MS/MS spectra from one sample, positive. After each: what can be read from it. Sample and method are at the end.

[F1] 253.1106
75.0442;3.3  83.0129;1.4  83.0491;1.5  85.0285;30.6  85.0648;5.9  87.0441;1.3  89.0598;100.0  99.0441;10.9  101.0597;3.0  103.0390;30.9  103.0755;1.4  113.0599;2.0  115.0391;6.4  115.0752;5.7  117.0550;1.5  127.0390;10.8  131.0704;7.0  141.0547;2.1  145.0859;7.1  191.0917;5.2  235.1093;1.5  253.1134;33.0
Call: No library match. Ranked ion formulas (unconfirmed): C10H21O5S+ 0.55. If right, neutral C10H20O5S, [M+H]+. Under C10H21O5S+: main product ions: 191.0917 C8H15O5+, 145.0859 C7H13O3+, 131.0704 C6H11O3+, 127.0390 C6H7O3+, 115.0752 C6H11O2+, 115.0391 C5H7O3+, 103.0390 C4H7O3+, 99.0441 C5H7O2+, 89.0598 C4H9O2+, 85.0648 C5H9O+, 85.0285 C4H5O2+. Observed at 55 s.

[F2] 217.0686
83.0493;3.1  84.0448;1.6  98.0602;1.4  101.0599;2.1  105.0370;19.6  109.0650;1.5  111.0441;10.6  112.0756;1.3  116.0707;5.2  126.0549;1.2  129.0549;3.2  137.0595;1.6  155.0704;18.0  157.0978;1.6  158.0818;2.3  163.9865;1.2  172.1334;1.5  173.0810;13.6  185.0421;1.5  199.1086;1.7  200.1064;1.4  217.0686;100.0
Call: Ion formula probably C7H14NaO6+. A better scan would help confirm this. Observed at 40 s.

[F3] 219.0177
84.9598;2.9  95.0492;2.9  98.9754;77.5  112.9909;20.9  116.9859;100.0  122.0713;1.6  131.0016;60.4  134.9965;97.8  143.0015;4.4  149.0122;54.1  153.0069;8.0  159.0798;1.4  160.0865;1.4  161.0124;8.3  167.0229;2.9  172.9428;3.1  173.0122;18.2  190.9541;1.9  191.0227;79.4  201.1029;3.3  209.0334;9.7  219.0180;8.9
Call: Likely calcium adduct ion: CaC6H11O6+. Observed at 58 s.

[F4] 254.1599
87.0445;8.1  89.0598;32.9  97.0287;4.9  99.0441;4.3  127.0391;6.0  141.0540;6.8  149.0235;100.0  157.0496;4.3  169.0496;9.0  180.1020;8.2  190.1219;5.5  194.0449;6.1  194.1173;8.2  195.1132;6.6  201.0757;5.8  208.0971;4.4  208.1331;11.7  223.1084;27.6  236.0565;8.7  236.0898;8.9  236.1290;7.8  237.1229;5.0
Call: Ion formula probably C10H24NO6+. Another ion of the same compound would help confirm this. Observed at 60 s.

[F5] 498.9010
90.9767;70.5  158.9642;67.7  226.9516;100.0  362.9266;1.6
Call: Likely salt cluster ion: C7H3O10F6Na6+. Observed at 36 s.

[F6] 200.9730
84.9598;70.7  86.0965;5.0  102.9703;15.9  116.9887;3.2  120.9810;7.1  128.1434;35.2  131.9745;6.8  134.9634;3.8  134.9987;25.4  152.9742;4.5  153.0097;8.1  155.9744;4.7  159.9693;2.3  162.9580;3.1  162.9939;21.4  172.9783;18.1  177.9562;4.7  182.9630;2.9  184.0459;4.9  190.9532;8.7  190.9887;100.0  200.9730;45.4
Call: Likely calcium adduct ion: CaC8H3NO3+. Observed at 34 s.

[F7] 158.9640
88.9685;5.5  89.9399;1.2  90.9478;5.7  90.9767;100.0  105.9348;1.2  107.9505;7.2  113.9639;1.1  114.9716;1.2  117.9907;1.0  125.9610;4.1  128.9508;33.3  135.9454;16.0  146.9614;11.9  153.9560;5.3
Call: Reads as inorganic or metal-containing ion. Observed at 37 s.

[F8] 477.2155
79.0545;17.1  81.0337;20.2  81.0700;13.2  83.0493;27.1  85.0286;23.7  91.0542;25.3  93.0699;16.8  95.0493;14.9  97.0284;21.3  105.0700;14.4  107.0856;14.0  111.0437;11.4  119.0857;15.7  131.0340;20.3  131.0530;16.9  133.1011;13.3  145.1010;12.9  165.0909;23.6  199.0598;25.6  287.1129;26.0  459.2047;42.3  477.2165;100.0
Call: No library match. Ranked ion formulas (unconfirmed): C22H37O9S+ 0.28. Mass differences fit H2O to 459.2047. By mass alone: 145.1010 C11H13+, 133.1011 C10H13+, 131.0340 C5H7O4+, 119.0857 C9H11+, 107.0856 C8H11+, 105.0700 C8H9+, 97.0284 C5H5O2+, 95.0493 C6H7O+, 93.0699 C7H9+, 91.0542 C7H7+, 85.0286 C4H5O2+, 83.0493 C5H7O+, 81.0700 C6H9+, 81.0337 C5H5O+, 79.0545 C6H7+. Often a marker: 91.0542 (benzyl or tropylium); isomers are possible. Observed at 57 s.

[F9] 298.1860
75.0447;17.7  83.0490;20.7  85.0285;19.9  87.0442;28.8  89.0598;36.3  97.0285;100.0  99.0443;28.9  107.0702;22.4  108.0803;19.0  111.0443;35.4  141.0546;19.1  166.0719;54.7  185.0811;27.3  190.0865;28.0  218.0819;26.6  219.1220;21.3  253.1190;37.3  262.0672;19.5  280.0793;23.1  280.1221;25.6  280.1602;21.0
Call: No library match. No formula scored well. By mass alone: 107.0702 C4H11O3+, 97.0285 C5H5O2+, 89.0598 C4H9O2+, 87.0442 C4H7O2+, 85.0285 C4H5O2+, 83.0490 C5H7O+, 75.0447 C3H7O2+. Often a marker: 89.0598 (polyethylene glycol unit); isomers are possible. Observed at 74 s.

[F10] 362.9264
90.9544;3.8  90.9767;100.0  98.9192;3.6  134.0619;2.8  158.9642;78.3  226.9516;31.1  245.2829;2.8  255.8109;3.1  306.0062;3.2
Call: Reads as inorganic or metal-containing ion. Observed at 37 s.

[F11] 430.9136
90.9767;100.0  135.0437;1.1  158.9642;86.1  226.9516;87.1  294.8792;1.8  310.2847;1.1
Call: Likely salt cluster ion: C6H6O12Na7+. Observed at 37 s.

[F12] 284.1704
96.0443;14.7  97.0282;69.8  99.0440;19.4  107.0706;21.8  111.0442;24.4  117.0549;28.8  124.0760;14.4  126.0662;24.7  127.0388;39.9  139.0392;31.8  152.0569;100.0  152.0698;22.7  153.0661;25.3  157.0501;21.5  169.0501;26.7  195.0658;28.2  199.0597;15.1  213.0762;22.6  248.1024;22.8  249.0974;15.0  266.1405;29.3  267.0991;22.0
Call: Ion formula probably C11H26NO7+. Another ion of the same compound would help confirm this. Observed at 59 s.

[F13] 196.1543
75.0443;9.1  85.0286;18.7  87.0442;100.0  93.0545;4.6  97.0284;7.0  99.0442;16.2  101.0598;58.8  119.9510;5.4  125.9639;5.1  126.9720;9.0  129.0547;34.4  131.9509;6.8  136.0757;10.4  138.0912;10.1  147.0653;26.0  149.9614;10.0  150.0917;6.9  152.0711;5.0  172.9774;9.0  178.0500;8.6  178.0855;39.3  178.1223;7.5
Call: [M+NH4]+ of C8H18O4; a weak lead is 2-[2-(2-Ethoxyethoxy)ethoxy]ethanol, CCOCCOCCOCCO or something close to it. A better scan would help confirm this. Observed at 61 s.
Peaks:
75.0443 C3H7O2+ (loss of C5H15NO2)
85.0286 C4H5O2+ (loss of C4H17NO2)
87.0442 C4H7O2+ (loss of C4H15NO2)
93.0545 C3H9O3+ (loss of C5H13NO)
99.0442 C5H7O2+ (loss of C3H15NO2)
101.0598 C5H9O2+ (loss of C3H13NO2)
Chance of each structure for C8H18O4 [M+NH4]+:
2-[2-(2-Ethoxyethoxy)ethoxy]ethanol, CCOCCOCCOCCO 0.27
something else 0.73

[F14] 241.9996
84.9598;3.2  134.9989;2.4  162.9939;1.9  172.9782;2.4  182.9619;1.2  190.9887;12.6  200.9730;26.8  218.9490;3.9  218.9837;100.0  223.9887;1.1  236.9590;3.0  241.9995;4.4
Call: Reads as inorganic or metal-containing ion. Observed at 33 s.

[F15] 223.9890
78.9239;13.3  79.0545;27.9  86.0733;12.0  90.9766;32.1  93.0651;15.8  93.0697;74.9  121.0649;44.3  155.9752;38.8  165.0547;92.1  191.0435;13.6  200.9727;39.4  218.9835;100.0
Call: Reads as inorganic or metal-containing ion. A better scan would help confirm this. Observed at 35 s.

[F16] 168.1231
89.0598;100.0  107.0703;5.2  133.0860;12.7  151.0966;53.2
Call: [M+NH4]+ of C6H14O4, probably Triethylene glycol, OCCOCCOCCO. Likely class: Organooxygen compounds. Observed at 63 s.
Peaks:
89.0598 C4H9O2+ from *CCOCCO
107.0703 C4H11O3+ from *OCCOCCO
133.0860 C6H13O3+ (loss of H2O + NH3)
151.0966 C6H15O4+ (loss of NH3)
Chance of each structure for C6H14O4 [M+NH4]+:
Triethylene glycol, OCCOCCOCCO 0.81
something else 0.19

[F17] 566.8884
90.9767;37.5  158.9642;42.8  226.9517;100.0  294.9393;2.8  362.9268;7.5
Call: Reads as inorganic or metal-containing ion. Observed at 36 s.

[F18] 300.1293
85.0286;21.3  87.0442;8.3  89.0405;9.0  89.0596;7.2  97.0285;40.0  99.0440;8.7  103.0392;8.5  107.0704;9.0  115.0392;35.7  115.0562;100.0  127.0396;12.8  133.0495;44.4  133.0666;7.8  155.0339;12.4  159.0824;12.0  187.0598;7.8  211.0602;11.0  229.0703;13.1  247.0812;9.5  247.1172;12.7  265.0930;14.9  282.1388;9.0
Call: Ion C10H22NO9+, likely [M+NH4]+ of C10H18O9; structure open. Observed at 41 s.
Peaks:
85.0286 C4H5O2+
87.0442 C4H7O2+
89.0596 C4H9O2+
97.0285 C5H5O2+
99.0440 C5H7O2+
103.0392 C4H7O3+ (loss of C6H15NO6)
107.0704 C4H11O3+ (loss of C6H11NO6)
115.0392 C5H7O3+ (loss of C5H15NO6)
127.0396 C6H7O3+ (loss of C4H15NO6)
133.0495 C5H9O4+ (loss of C5H13NO5)
155.0339 C7H7O4+ (loss of C3H15NO5)
187.0598 C8H11O5+ (loss of C2H11NO4)
211.0602 C10H11O5+ (loss of H11NO4)
229.0703 C10H13O6+ (loss of H9NO3)
247.0812 C10H15O7+ (loss of 2 H2O + NH3)
265.0930 C10H17O8+ (loss of H2O + NH3)

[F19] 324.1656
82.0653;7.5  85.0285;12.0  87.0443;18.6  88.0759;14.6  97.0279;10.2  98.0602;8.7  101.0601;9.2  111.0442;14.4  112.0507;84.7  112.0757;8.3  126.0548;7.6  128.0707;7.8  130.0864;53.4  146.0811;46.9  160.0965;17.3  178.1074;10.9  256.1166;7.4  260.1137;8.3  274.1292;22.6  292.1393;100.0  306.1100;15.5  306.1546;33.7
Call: Ion C13H26NO8+, likely [M+H]+ of C13H25NO8; structure open. A better scan would help confirm this. Observed at 52 s.
Peaks:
82.0653 C5H8N+
85.0285 C4H5O2+
87.0443 C4H7O2+
88.0759 C4H10NO+
97.0279 C5H5O2+
98.0602 C5H8NO+
101.0601 C5H9O2+
111.0442 C6H7O2+
112.0757 C6H10NO+
126.0548 C6H8NO2+ (loss of C7H18O6)
128.0707 C6H10NO2+ (loss of C7H16O6)
130.0864 C6H12NO2+ (loss of C7H14O6)
146.0811 C6H12NO3+ (loss of C7H14O5)
160.0965 C7H14NO3+ (loss of C6H12O5)
178.1074 C7H16NO4+ (loss of C6H10O4)
260.1137 C11H18NO6+ (loss of C2H8O2)
274.1292 C12H20NO6+ (loss of CH6O2)
292.1393 C12H22NO7+ (loss of CH4O)
306.1546 C13H24NO7+ (loss of H2O)

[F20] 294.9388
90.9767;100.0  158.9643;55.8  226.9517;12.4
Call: Reads as inorganic or metal-containing ion. Observed at 36 s.

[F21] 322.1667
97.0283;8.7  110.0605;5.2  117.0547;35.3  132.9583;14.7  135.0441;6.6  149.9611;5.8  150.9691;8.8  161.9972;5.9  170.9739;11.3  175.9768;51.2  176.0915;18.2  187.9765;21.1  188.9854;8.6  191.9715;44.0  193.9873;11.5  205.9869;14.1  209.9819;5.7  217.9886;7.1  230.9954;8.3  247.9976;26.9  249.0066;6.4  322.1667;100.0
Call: Ion formula probably C17H24NO5+. A better scan would help confirm this. Much of the strong signal is not assigned to this ion. Observed at 56 s.

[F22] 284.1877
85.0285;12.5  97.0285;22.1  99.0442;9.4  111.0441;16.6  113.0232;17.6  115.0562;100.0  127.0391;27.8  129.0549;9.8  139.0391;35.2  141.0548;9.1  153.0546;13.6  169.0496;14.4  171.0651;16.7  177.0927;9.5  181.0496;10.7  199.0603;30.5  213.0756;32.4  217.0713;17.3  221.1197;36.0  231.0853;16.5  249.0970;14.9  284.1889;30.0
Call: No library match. No formula scored well. By mass alone: 141.0548 C7H9O3+, 139.0391 C7H7O3+, 129.0549 C6H9O3+, 127.0391 C6H7O3+, 99.0442 C5H7O2+, 97.0285 C5H5O2+. Observed at 51 s.

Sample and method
Source given for the study: environmental samples
Mass spectrometer: Q Exactive
Setting: coral reef
Material: reef water dissolved organic matter
Data set: Moorea2021 Diel PearlJam Recharge
